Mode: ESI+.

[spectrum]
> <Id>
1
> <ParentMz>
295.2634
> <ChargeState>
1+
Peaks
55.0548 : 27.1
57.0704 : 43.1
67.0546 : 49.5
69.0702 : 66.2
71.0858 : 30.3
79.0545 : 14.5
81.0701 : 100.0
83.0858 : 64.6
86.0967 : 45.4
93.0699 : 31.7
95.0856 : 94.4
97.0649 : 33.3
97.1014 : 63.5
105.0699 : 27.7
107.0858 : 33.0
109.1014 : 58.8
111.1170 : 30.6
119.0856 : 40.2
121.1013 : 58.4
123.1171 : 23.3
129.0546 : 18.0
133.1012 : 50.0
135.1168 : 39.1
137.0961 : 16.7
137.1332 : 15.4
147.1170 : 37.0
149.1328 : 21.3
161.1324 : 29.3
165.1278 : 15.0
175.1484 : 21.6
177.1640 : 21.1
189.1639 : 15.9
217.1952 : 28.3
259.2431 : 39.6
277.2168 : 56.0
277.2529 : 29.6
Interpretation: Neutral losses: H2O to 277.2529, 2 H2O to 259.2431. By mass alone: 165.1278 C11H17O+, 149.1328 C11H17+, 137.1332 C10H17+, 137.0961 C9H13O+, 135.1168 C10H15+, 123.1171 C9H15+, 121.1013 C9H13+, 111.1170 C8H15+, 109.1014 C8H13+, 107.0858 C8H11+, 97.1014 C7H13+, 97.0649 C6H9O+, 95.0856 C7H11+, 93.0699 C7H9+, 86.0967 C5H12N+, 83.0858 C6H11+, 81.0701 C6H9+, 79.0545 C6H7+, 71.0858 C5H11+, 69.0702 C5H9+, 67.0546 C5H7+, 57.0704 C4H9+, 55.0548 C4H7+. Commonly read as 86.0967 (leucine or isoleucine immonium), though other structures fit. tR 7.0 min.

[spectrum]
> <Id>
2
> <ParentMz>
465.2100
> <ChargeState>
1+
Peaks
55.0551 : 4.1 C4H7+
67.0549 : 6.4 C5H7+
81.0701 : 13.4 C6H9+
83.0860 : 6.5 C6H11+
91.0543 : 5.2 C7H7+
93.0704 : 6.3 C7H9+
95.0861 : 9.9 C7H11+
119.0861 : 6.9 C9H11+
123.0810 : 8.0 C8H11O+
147.1178 : 8.8 C11H15+
161.1337 : 9.2
171.1182 : 8.9
189.1282 : 7.0 C13H17O+
200.0302 : 5.5
207.1393 : 6.1
213.0377 : 8.4 C7H10NaO6+
227.0170 : 9.9 C7H8NaO7+
227.0526 : 25.3 C8H12NaO6+
229.0684 : 4.2 C8H14NaO6+
239.0534 : 15.1 C9H12NaO6+
241.0315 : 7.2 C8H10NaO7+
241.0686 : 100.0 C9H14NaO6+
243.0480 : 39.8 C8H12NaO7+
263.0539 : 9.2 C11H12NaO6+
265.0691 : 12.4 C11H14NaO6+
267.0475 : 18.9 C10H12NaO7+
268.0568 : 6.9
269.0641 : 5.1 C10H14NaO7+
321.0957 : 6.2 C14H18NaO7+
429.1916 : 7.0
447.1990 : 19.7 C22H32NaO8+ (H2O lost)
465.2103 : 7.4 C22H34NaO9+ (precursor)
Interpretation: Best ion formula, uncertain: C22H34NaO9+. (p = 0.58). tR 7.1 min.

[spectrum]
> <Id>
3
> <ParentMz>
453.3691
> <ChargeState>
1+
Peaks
84.0810 : 39.1 C5H10N+
126.0915 : 100.0 C7H12NO+
143.1177 : 7.5 C7H15N2O+
189.1236 : 33.0 C8H17N2O3+
Interpretation: Ion C26H49N2O4+, likely [M+H]+ of C26H48N2O4; structure open. Likely class: Carboxylic acids and derivatives. (p = 1.00). tR 7.1 min.

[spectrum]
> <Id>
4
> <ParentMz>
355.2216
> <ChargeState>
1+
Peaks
69.0701 : 2.1 C5H9+
83.0605 : 5.9 C4H7N2+
83.0854 : 2.3 C6H11+
84.0446 : 9.5 C4H6NO+
97.1012 : 2.5 C7H13+
101.0711 : 4.6 C4H9N2O+
109.1012 : 2.6 C8H13+
121.1014 : 2.7 C9H13+
129.0661 : 14.1 C5H9N2O2+
129.0745 : 2.0
130.0501 : 46.2 C5H8NO3+
147.0764 : 17.2 C5H11N2O3+
226.2173 : 2.9 C14H28NO+
327.1846 : 2.3
337.2076 : 2.5
355.2218 : 100.0 C18H31N2O5+ (precursor)
Interpretation: Best ion formula, uncertain: C18H31N2O5+. (p = 0.59). tR 7.1 min.

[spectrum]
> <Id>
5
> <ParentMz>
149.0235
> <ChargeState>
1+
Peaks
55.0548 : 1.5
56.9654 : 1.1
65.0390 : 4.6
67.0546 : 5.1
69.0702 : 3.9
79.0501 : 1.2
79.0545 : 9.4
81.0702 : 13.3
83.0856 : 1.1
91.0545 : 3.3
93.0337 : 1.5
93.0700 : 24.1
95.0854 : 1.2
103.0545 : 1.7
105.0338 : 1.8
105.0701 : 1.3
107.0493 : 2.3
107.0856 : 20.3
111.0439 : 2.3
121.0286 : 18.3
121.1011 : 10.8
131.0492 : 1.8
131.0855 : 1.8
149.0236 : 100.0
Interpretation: Composition C8H5O3+; not identified further. tR 7.2 min.

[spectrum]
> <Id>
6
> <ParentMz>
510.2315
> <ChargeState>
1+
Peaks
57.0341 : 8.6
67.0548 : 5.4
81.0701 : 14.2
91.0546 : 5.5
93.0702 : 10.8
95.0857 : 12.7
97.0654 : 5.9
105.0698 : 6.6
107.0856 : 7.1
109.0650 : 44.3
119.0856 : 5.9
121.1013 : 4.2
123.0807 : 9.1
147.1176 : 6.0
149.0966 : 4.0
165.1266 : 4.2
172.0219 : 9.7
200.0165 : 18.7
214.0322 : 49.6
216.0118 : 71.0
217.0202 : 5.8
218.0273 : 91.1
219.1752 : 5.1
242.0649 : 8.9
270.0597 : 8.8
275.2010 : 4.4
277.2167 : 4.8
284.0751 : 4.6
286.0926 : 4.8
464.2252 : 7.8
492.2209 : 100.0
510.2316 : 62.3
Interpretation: Formula candidates: C23H37NNaO10+ 0.54; C29H36NO5S+ 0.41. If right, neutral C23H37NO10, [M+Na]+. Under C23H37NNaO10+: main product ions: 492.2209 C23H35NNaO9+, 464.2252 C22H35NNaO8+, 286.0926 C12H16NO7+, 284.0751 C10H15NNaO7+, 277.2167 C18H29O2+, 275.2010 C18H27O2+, 270.0597 C9H13NNaO7+, 219.1752 C15H23O+, 218.0273 C5H9NNaO7+, 217.0202 C4H9O10+, 216.0118 C5H7NNaO7+, 214.0322 C6H9NNaO6+, 200.0165 C5H7NNaO6+, 172.0219 C4H7NNaO5+, 149.0966 C10H13O+, 147.1176 C11H15+, 123.0807 C8H11O+, 121.1013 C9H13+, 119.0856 C9H11+, 109.0650 C7H9O+, 107.0856 C8H11+, 105.0698 C8H9+, 97.0654 C6H9O+, 95.0857 C7H11+, 93.0702 C7H9+, 91.0546 C7H7+, 81.0701 C6H9+, 67.0548 C5H7+, 57.0341 C3H5O+. Neutral losses: H2O to 492.2209. tR 7.3 min.

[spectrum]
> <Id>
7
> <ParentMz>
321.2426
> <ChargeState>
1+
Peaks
69.0703 : 2.5 C5H9+
71.0858 : 1.9 C5H11+
81.0701 : 3.2 C6H9+
93.0700 : 2.5 C7H9+
95.0857 : 3.6 C7H11+
107.0859 : 2.1 C8H11+
109.0651 : 2.3 C7H9O+
109.1015 : 1.5 C8H13+
119.0855 : 1.6 C9H11+
121.1014 : 3.0 C9H13+
123.0806 : 14.6 C8H11O+
137.0963 : 1.6 C9H13O+
161.1326 : 1.8 C12H17+
179.1433 : 36.3 C12H19O+
193.1588 : 1.5 C13H21O+
265.1801 : 16.6 C16H25O3+ (C4H8 lost)
303.2318 : 6.2 C20H31O2+ (H2O lost)
321.2426 : 100.0 C20H33O3+ (precursor)
Interpretation: A weak lead: FA 20:4;O, C20H32O3, [M+H]+. (p = 0.52). tR 7.3 min.

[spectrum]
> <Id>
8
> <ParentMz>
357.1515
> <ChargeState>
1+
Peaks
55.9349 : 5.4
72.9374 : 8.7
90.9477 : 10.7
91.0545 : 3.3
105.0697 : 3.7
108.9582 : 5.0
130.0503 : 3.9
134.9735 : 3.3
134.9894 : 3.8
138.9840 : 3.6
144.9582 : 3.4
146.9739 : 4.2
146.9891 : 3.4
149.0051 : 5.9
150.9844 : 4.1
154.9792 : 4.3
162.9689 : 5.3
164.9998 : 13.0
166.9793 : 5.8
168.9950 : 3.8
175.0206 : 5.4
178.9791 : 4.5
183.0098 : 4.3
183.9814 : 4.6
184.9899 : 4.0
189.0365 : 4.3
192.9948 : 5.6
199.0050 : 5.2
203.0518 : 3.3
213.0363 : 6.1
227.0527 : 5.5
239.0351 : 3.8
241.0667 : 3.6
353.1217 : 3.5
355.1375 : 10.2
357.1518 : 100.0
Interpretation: Probably not a sample metabolite as such: iron adduct ion, FeC17H32NOCl+. (p = 0.81). tR 7.4 min.

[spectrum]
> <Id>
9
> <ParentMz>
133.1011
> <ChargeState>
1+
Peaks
65.0264 : 4.3
87.0998 : 11.9
89.0022 : 13.3
90.0009 : 4.5
91.0543 : 100.0 C7H7+ (C3H6 lost)
98.0073 : 13.0
99.0061 : 5.6
104.0621 : 5.7
105.0700 : 68.0 C8H9+ (C2H4 lost)
131.0855 : 6.1
133.1013 : 82.5 C10H13+ (precursor)
Interpretation: Composition C10H13+; not identified further. This scan alone may not settle the call. (p = 0.98). tR 7.4 min.

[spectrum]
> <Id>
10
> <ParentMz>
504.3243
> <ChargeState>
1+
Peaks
57.0705 : 29.6 C4H9+
263.0474 : 23.3 C13H12O4P+
319.1096 : 49.3 C17H20O4P+
375.1722 : 100.0 C21H28O4P+
431.2343 : 45.0 C25H36O4P+ (C4H11N lost)
487.2982 : 24.5 C29H44O4P+ (NH3 lost)
Interpretation: [M+NH4]+ of C29H43O4P; best candidate, uncertain: CC(C)(C)c1cc2c(c(C(C)(C)C)c1)OP(=O)(O)Oc1c(cc(C(C)(C)C)cc1C(C)(C)C)C2. (p = 0.62). tR 7.5 min.
Structure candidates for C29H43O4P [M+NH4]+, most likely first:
  62% CC(C)(C)c1cc2c(c(C(C)(C)C)c1)OP(=O)(O)Oc1c(cc(C(C)(C)C)cc1C(C)(C)C)C2
  38% something else

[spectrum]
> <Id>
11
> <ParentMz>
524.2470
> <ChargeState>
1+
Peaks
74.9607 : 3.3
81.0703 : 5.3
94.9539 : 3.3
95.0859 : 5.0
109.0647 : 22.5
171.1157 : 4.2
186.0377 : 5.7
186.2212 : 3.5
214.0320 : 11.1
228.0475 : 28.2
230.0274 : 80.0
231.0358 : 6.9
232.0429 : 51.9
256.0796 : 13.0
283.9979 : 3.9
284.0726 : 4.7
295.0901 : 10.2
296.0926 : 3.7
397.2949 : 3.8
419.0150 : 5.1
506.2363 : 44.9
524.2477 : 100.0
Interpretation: Neutral losses: H2O to 506.2363. By mass alone: 109.0647 C7H9O+, 95.0859 C7H11+, 81.0703 C6H9+. tR 7.5 min.

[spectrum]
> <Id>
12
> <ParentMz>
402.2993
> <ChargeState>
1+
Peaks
60.9703 : 3.3
73.1057 : 4.0
91.8936 : 4.4
120.0810 : 40.6 C8H10N+
154.1587 : 4.5 C10H20N+
166.0863 : 33.2 C9H12NO2+
199.2103 : 4.0
325.0570 : 4.8
337.3657 : 4.3
361.1688 : 10.4
402.2981 : 100.0 C23H41NNaO3+ (precursor)
Interpretation: Best ion formula, uncertain: C23H41NNaO3+. Another ion of the same compound would help confirm this. (p = 0.53). tR 7.6 min.

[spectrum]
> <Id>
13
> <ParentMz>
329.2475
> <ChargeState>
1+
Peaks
67.0547 : 8.3 C5H7+
81.0701 : 13.6 C6H9+
84.0445 : 4.6
91.0544 : 7.9 C7H7+
93.0699 : 12.6 C7H9+
95.0858 : 11.2 C7H11+
105.0701 : 9.3 C8H9+
107.0857 : 7.8 C8H11+
109.1013 : 10.0 C8H13+
117.0697 : 6.8 C9H9+
119.0859 : 10.5 C9H11+
121.1013 : 11.6 C9H13+
123.1168 : 4.5 C9H15+
129.0658 : 8.7
130.0500 : 19.4
131.0858 : 11.7 C10H11+
133.1015 : 12.7 C10H13+
135.1168 : 7.4 C10H15+
145.1014 : 9.3 C11H13+
147.0762 : 6.9
147.1171 : 9.4 C11H15+
149.1327 : 7.5 C11H17+
159.1171 : 7.9 C12H15+
161.1329 : 12.2 C12H17+
163.1479 : 7.3 C12H19+
173.1329 : 8.2 C13H17+
175.1485 : 11.0 C13H19+
185.1328 : 4.3 C14H17+
187.1477 : 8.5 C14H19+
193.1227 : 4.6 C12H17O2+
201.1639 : 6.9 C15H21+
205.1226 : 4.7 C13H17O2+
215.1801 : 8.3 C16H23+
269.2272 : 4.6 C20H29+ (C2H4O2 lost)
311.2382 : 7.9 C22H31O+ (H2O lost)
329.2480 : 100.0 C22H33O2+ (precursor)
Interpretation: Composition C22H33O2+; not identified further. Likely class: Fatty Acyls. (p = 1.00). tR 7.7 min.

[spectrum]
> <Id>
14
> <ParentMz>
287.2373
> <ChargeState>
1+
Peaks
57.0705 : 10.4 C4H9+
69.0703 : 5.8 C5H9+
71.0859 : 14.9 C5H11+
81.0701 : 4.6 C6H9+
85.1013 : 7.1 C6H13+
86.0967 : 5.5
91.0543 : 6.0 C7H7+
95.0858 : 7.1 C7H11+
105.0700 : 26.8 C8H9+
117.0700 : 14.0 C9H9+
119.0858 : 6.7 C9H11+
121.1012 : 5.4 C9H13+
129.0700 : 6.0 C10H9+
131.0857 : 26.0 C10H11+
133.1012 : 7.6 C10H13+
135.1167 : 4.5 C10H15+
145.1015 : 11.9 C11H13+
147.1170 : 8.4 C11H15+
157.1012 : 16.1 C12H13+
159.1169 : 5.1 C12H15+
161.0961 : 7.4 C11H13O+
161.1325 : 4.9 C12H17+
171.1171 : 14.1 C13H15+
173.1333 : 6.5 C13H17+
175.1123 : 7.9 C12H15O+
175.1484 : 4.0 C13H19+
185.1328 : 10.7 C14H17+
187.1483 : 7.7 C14H19+
199.1486 : 8.3 C15H19+ (C5H12O lost)
201.1637 : 5.2 C15H21+ (C5H10O lost)
203.1796 : 9.5 C15H23+ (C5H8O lost)
213.1644 : 8.9 C16H21+ (C4H10O lost)
241.1957 : 4.1 C18H25+ (C2H6O lost)
243.2100 : 9.3
269.2268 : 55.5 C20H29+ (H2O lost)
287.2372 : 100.0 C20H31O+ (precursor)
Interpretation: Ion C20H31O+, likely [M+H-H2O]+ of C20H32O2; structure open. (p = 0.86). tR 7.7 min.

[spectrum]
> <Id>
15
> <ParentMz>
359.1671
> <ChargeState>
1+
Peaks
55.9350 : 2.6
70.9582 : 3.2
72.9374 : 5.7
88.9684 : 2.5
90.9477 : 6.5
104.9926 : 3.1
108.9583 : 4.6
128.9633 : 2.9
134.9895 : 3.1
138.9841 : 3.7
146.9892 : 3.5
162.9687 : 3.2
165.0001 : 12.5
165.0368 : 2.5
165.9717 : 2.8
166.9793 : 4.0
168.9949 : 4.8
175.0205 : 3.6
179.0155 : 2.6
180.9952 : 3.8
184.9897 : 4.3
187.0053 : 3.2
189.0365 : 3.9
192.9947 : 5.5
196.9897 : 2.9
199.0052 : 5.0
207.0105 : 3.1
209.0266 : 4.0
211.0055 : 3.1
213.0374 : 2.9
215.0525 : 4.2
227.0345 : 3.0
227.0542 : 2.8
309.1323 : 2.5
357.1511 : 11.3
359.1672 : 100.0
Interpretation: No annotation. tR 7.8 min.

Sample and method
Source given for the study: Bacteria
Instrument: Q Exactive
Study design: Cheese-associated bacterial cultures were grown under different levels of iron limitation, with and without added iron, and extracted with methanol to look for siderophores. Cultures of two isolates and a CCA medium series are compared across dilution levels of the medium.
Strain: JB182
Study: Cheese culture extracts 20190516
Keywords: cheese, bacteria, siderophore
Accession: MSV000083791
